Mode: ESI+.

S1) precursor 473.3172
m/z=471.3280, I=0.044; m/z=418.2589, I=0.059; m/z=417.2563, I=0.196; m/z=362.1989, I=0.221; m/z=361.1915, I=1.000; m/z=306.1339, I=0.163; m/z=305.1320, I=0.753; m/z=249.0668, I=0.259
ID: C29H46O3P+; most likely C29H45O3P as [M+H]+. No structure assigned. It comes off at 9.8 min.

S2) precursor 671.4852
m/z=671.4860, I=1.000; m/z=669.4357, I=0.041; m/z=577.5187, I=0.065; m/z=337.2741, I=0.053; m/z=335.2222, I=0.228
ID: Tentative composition C39H68NaO7+. It comes off at 10.0 min.
Annotated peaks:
  671.4860 C39H68NaO7+ precursor
  337.2741 C21H37O3+
  335.2222 C20H31O4+

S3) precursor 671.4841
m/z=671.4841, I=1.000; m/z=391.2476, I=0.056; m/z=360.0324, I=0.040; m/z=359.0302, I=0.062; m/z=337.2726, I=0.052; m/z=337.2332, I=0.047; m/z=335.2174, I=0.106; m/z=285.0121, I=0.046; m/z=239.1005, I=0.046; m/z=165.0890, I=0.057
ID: Tentative composition C39H68NaO7+. A better scan would help confirm this. It comes off at 10.0 min.

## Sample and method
Source given for the study: food metagenome
MS platform: maXis
Run details: material: Sunflower_seeds_hulled_unroasted_without_salt; food category: food_source_plant; extract: ethanol-water (19:1); setting: solid material, frozen; method: C18 reverse phase UHPLC, ESI positive, Bruker maXis impact HD
Title: GFOP - Food - Beverage - Data set 1
